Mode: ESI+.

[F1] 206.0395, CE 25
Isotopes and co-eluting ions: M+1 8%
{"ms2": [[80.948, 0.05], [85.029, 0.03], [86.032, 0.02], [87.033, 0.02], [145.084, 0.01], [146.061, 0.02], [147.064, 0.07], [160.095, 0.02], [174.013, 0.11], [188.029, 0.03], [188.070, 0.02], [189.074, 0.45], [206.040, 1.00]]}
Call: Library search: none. No formula scored well. Losses from the precursor: CH4O to 174.013. Observed at 51 s.

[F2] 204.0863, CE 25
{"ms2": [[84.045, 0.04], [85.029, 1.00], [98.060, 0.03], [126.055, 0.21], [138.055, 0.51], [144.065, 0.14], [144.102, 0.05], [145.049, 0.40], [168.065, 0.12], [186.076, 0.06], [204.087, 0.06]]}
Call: Tentatively N-acetylglucosamine, CC(=O)NC1C(O)OC(CO)C(O)C1O (C8H15NO6, [M+H-H2O]+). Estimated probability 0.55. The spectrum may be mixed. Observed at 48 s.
Candidates, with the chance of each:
  N-acetylglucosamine, CC(=O)NC1C(O)OC(CO)C(O)C1O as [M+H-H2O]+ (0.55)
  N-Acetyl-glucopyranosylamine, CC(=O)NC1OC(CO)C(O)C(O)C1O as [M+H-H2O]+ (0.09)
  CC1=NC2C(O1)OC(CO)C(O)C2O as [M+H]+ (0.03)
  none of these (0.33)
Assigned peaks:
  84.045 = C4H6NO+
  85.029 = C4H5O2+
  126.055 = C6H8NO2+ (loss of C2H6O3)
  138.055 = C7H8NO2+ (loss of CH6O3)
  144.065 = C6H10NO3+ (loss of C2H4O2)
  145.049 = C6H9O4+ (loss of C2H5NO)
  168.065 = C8H10NO3+ (loss of 2 H2O)
  186.076 = C8H12NO4+ (loss of H2O)
  204.087 = C8H14NO5+ precursor

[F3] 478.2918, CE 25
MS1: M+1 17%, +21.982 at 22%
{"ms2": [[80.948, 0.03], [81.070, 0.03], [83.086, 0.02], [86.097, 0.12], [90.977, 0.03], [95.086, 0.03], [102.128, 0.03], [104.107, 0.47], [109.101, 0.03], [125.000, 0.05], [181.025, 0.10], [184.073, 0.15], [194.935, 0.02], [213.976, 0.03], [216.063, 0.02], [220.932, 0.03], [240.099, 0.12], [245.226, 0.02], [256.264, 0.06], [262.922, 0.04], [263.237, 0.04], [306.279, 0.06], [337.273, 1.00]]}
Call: The ion is C23H45NO7P+. Observed at 97 s.

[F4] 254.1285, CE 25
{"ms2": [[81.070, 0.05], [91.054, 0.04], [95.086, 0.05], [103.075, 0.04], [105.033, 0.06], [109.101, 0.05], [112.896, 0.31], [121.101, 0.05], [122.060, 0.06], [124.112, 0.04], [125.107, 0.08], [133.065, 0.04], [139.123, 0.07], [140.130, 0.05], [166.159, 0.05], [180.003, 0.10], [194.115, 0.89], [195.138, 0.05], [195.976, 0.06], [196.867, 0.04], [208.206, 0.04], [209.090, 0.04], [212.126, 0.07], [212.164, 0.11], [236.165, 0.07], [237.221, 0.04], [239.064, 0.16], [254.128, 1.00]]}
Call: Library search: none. No formula scored well. Low-mass fragments fit 166.159 C11H20N+, 122.060 C7H8NO+, 121.101 C9H13+, 109.101 C8H13+, 95.086 C7H11+, 81.070 C6H9+. Observed at 57 s.

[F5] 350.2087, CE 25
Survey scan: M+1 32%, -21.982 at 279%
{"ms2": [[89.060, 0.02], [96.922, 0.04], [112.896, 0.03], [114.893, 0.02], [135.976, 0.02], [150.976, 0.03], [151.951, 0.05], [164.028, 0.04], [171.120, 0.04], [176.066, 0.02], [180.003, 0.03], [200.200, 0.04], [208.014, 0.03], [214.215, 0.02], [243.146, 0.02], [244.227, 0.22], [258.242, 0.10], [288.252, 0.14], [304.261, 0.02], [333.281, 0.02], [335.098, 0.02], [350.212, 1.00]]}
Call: The ion is C18H33KNO3+. Another ion of the same compound would help confirm this. Observed at 58 s.

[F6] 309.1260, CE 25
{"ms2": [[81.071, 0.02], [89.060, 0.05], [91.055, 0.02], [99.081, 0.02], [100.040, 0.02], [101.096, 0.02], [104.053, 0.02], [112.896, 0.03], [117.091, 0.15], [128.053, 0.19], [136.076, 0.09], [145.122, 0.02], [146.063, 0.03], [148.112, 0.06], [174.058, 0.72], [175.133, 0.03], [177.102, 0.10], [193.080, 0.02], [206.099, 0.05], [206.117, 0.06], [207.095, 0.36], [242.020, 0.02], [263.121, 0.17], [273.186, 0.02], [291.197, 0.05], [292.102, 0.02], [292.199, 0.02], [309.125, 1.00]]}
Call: [M+H]+ of C15H20N2O3S, probably benzylpenilloic acid, CC1(C)SC(CNC(=O)Cc2ccccc2)NC1C(=O)O. Estimated probability 0.72. Observed at 57 s.
Candidates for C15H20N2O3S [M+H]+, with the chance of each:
  benzylpenilloic acid, CC1(C)SC(CNC(=O)Cc2ccccc2)NC1C(=O)O (0.72)
  none of these (0.28)
Assigned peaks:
  117.091 = C6H13O2+
  128.053 = C6H10NS+
  136.076 = C8H10NO+ (piece *NC(=O)Cc1ccccc1)
  146.063 = C6H12NOS+
  148.112 = C10H14N+
  174.058 = C7H12NO2S+ (piece *CC1NC(C(=O)O)C(C)(C)S1)
  177.102 = C10H13N2O+
  206.099 = C12H16NS+
  206.117 = C12H16NO2+
  207.095 = C11H15N2S+
  263.121 = C14H19N2OS+ (loss of CH2O2)
  309.125 = C15H21N2O3S+ precursor

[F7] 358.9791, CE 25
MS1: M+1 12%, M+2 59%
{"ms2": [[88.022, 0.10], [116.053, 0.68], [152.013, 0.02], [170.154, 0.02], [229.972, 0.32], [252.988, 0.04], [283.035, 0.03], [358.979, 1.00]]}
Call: Likely aluminium adduct ion: AlC15H8O7S+. Estimated probability 0.62. Observed at 90 s.

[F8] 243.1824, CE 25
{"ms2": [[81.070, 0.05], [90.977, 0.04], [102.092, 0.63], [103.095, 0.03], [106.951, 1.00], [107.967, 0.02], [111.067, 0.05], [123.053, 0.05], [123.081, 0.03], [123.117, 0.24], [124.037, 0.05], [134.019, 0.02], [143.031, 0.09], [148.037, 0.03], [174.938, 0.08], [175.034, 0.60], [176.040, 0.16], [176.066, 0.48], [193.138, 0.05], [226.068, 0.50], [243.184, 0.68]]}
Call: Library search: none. No formula scored well. Low-mass fragments fit 123.117 C9H15+, 111.067 C4H7N4+, 102.092 C5H12NO+. Observed at 50 s.

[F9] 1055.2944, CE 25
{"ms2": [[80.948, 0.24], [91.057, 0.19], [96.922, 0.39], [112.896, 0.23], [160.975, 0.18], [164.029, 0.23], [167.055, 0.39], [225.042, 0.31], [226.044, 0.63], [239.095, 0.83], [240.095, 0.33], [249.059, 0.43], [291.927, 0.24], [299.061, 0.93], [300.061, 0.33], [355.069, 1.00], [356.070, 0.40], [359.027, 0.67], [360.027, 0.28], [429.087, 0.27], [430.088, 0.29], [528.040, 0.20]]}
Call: Reads as siloxane background ion. Estimated probability 0.95. Observed at 49 s.

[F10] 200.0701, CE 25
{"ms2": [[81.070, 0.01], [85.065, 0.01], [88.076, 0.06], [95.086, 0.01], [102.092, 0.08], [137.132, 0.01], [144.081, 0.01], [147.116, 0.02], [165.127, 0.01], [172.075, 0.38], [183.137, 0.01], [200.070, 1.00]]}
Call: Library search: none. No formula scored well. Losses from the precursor: CO to 172.075. Low-mass fragments fit 102.092 C5H12NO+, 88.076 C4H10NO+. The spectrum may be mixed. Observed at 56 s.

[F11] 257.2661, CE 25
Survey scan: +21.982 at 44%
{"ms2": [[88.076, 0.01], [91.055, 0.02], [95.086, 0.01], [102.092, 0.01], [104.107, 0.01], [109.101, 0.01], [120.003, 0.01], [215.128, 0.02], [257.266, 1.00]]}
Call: C16H34NO+; most likely C16H33NO as [M+H]+. No structure assigned. The selected precursor is its M+1 isotope peak. Estimated probability 0.79. Observed at 75 s.

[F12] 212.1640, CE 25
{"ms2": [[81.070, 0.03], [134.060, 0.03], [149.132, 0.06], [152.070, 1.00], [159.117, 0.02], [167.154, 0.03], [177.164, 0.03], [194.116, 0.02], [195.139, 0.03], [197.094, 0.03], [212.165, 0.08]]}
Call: Tentative composition C12H22NO2+. The spectrum may be mixed. Observed at 56 s.

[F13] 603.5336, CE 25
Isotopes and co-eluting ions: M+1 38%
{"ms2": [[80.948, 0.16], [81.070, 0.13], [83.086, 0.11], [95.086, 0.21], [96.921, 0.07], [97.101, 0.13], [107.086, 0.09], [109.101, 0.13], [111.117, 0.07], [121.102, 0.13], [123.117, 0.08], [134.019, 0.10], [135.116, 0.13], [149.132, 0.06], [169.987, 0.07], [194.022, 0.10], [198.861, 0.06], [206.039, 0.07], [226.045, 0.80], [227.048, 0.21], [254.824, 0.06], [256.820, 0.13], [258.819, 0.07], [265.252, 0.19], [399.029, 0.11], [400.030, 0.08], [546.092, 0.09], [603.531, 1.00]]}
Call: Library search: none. No formula scored well. Low-mass fragments fit 149.132 C11H17+, 123.117 C9H15+, 121.102 C9H13+, 111.117 C8H15+, 109.101 C8H13+, 107.086 C8H11+, 97.101 C7H13+, 95.086 C7H11+, 83.086 C6H11+, 81.070 C6H9+. Observed at 47 s.

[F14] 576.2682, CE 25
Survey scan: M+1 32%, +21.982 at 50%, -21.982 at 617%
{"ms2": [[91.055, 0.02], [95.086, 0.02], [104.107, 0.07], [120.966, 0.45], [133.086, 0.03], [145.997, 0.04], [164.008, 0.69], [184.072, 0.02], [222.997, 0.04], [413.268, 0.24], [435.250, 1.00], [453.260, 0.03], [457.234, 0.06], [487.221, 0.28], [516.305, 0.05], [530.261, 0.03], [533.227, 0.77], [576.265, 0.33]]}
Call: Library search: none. No formula scored well. Losses from the precursor: C2H8NO4P to 435.250. Low-mass fragments fit 104.107 C5H14NO+. Observed at 89 s.

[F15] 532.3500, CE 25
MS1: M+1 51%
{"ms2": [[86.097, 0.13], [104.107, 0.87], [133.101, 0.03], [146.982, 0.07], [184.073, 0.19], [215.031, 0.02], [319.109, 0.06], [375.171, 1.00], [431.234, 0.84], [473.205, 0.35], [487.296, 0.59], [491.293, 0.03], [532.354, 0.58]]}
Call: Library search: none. No formula scored well. Low-mass fragments fit 104.107 C5H14NO+, 86.097 C5H12N+. Observed at 91 s.

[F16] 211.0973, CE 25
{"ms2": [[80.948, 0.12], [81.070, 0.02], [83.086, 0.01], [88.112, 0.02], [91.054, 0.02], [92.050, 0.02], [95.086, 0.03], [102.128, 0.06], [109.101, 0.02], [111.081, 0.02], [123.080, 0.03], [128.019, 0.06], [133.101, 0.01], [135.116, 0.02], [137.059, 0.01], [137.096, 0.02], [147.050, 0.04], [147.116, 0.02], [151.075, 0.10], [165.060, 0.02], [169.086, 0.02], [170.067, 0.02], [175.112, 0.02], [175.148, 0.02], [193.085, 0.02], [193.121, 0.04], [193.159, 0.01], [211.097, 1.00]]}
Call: Tentative composition C11H15O4+. Observed at 75 s.

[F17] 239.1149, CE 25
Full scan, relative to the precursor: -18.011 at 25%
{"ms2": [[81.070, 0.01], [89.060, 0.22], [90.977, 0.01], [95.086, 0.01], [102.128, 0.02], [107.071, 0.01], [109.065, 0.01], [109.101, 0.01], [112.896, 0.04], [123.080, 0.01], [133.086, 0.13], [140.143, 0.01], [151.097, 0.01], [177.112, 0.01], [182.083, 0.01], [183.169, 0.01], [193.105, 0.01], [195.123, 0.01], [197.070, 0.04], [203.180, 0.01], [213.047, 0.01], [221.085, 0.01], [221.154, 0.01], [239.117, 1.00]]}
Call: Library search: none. No formula scored well. Low-mass fragments fit 151.097 C6H15O4+, 133.086 C6H13O3+, 102.128 C6H16N+, 95.086 C7H11+, 89.060 C4H9O2+. Observed at 52 s.

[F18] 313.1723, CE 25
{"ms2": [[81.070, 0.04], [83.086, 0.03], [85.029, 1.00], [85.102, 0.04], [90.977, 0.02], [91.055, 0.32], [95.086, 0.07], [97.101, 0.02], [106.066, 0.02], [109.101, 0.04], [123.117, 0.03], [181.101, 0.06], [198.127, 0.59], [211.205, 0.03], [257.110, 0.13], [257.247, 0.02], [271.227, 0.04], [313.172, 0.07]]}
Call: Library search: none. No formula scored well. Low-mass fragments fit 95.086 C7H11+, 91.055 C7H7+, 85.029 C4H5O2+. The spectrum may be mixed. Observed at 83 s.

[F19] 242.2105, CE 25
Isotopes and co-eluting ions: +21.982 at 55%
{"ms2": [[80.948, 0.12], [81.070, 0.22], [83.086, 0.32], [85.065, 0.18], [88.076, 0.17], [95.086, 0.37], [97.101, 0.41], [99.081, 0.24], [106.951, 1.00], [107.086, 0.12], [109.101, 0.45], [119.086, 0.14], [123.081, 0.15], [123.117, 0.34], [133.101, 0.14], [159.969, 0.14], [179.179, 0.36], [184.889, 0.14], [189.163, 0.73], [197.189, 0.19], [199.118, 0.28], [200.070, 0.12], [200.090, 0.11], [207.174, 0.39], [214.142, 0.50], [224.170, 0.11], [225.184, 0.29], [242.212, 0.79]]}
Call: Tentative composition C14H28NO2+. Estimated probability 0.78. Observed at 63 s.
Assigned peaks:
  81.070 = C6H9+
  83.086 = C6H11+
  85.065 = C5H9O+
  88.076 = C4H10NO+
  95.086 = C7H11+
  97.101 = C7H13+
  99.081 = C6H11O+
  107.086 = C8H11+
  109.101 = C8H13+
  119.086 = C9H11+
  123.081 = C8H11O+
  123.117 = C9H15+
  133.101 = C10H13+
  179.179 = C13H23+ (loss of CH5NO2)
  189.163 = C14H21+ (loss of 2 H2O + NH3)
  207.174 = C14H23O+ (loss of H2O + NH3)
  225.184 = C14H25O2+ (loss of NH3)
  242.212 = C14H28NO2+ precursor

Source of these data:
Organism or sample type: Homo sapiens
Acquired on: ABI Sciex 6600 TripleTOF
Sample: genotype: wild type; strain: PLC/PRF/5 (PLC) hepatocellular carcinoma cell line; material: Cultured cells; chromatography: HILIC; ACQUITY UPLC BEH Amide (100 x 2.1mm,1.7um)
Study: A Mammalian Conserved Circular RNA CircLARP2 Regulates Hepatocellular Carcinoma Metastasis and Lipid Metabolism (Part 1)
